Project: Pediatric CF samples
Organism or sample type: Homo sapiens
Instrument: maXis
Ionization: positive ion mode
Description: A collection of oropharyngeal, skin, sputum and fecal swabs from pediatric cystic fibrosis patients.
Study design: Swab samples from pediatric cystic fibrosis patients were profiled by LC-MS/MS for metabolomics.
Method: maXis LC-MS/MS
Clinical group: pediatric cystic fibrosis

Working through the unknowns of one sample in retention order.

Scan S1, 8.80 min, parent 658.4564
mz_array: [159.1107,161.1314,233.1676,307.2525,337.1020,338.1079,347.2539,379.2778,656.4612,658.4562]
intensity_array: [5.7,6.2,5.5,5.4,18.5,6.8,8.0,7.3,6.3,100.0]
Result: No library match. Formula: undetermined. Low-mass fragments fit 161.1314 C12H17+.

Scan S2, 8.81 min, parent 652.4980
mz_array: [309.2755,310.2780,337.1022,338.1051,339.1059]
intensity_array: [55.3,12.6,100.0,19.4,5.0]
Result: Best ion formula, uncertain: C34H70NO10+. A better scan would help confirm this.

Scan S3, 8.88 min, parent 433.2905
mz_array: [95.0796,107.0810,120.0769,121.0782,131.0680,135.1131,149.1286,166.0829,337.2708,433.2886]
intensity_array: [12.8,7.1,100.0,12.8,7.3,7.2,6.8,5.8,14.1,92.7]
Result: Best ion formula, uncertain: C24H42NaO5+.

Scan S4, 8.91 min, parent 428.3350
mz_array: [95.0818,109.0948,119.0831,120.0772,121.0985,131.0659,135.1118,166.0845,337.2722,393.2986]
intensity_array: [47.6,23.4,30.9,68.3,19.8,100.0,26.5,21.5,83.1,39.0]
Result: Assigned ions: 393.2986 C24H41O4+, 337.2722 C21H37O3+. Best ion formula, uncertain: C24H46NO5+. Some main peaks are unassigned, so the spectrum may be mixed.

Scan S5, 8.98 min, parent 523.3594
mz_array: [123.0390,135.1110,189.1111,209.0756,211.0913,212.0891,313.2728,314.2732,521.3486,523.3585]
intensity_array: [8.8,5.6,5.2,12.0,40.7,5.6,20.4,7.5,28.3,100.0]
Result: Best ion formula, uncertain: C28H52NaO7+. A better scan would help confirm this.

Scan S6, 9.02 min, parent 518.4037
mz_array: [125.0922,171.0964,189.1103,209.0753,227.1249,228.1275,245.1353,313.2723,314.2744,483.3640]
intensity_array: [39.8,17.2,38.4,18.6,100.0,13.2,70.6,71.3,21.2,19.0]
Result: Best ion formula, uncertain: C28H56NO7+. A better scan would help confirm this. Some main peaks are unassigned, so the spectrum may be mixed.

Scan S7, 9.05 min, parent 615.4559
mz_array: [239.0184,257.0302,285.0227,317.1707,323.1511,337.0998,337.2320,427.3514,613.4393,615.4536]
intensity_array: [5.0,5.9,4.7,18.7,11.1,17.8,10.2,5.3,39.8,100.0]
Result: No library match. Formula: undetermined.

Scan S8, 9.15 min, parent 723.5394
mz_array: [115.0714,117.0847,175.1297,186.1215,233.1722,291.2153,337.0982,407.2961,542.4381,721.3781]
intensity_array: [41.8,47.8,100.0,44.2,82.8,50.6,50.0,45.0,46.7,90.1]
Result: Best ion formula, uncertain: C42H75O9+. This ion alone may not settle the call. Some main peaks are unassigned, so the spectrum may be mixed.

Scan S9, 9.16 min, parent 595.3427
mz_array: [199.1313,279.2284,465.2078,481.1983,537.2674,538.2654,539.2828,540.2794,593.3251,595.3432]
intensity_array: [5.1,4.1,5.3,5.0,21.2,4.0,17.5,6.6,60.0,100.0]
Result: Fragment formulas: 539.2828 C26H44NaO10+, 537.2674 C26H42NaO10+, 465.2078 C22H34NaO9+, 279.2284 C16H32NaO2+, 199.1313 C11H19O3+. Best ion formula, uncertain: C30H52NaO10+.

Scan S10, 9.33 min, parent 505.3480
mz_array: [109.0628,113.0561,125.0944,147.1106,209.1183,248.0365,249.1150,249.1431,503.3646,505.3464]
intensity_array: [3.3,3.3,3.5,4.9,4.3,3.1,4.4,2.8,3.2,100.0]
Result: Best ion formula, uncertain: C28H50NaO6+. A better scan would help confirm this.

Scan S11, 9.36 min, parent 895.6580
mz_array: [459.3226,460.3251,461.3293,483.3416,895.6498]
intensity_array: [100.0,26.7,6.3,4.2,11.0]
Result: Best ion formula, uncertain: C60H88NaO4+. Confidence 0.53.

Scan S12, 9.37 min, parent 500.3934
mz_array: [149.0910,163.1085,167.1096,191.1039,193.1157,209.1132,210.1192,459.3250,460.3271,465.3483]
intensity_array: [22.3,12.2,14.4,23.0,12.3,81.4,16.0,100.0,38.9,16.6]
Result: Best ion formula, uncertain: C28H54NO6+. Some main peaks are unassigned, so the spectrum may be mixed.

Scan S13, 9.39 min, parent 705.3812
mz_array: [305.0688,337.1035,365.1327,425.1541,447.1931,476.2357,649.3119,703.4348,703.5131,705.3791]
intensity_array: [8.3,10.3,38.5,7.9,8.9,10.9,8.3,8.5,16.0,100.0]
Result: Best ion formula, uncertain: C36H58NaO12+. A better scan would help confirm this.

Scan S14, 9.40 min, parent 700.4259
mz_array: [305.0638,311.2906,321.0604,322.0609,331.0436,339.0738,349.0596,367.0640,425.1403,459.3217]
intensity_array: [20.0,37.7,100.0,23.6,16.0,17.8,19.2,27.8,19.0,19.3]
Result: Best ion formula, uncertain: C36H62NO12+. A better scan would help confirm this. Confidence 0.73.

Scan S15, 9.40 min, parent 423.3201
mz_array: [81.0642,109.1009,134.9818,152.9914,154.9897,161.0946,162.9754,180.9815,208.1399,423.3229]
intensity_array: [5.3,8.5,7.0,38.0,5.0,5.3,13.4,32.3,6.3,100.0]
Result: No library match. Formula: undetermined. Low-mass fragments fit 109.1009 C8H13+.
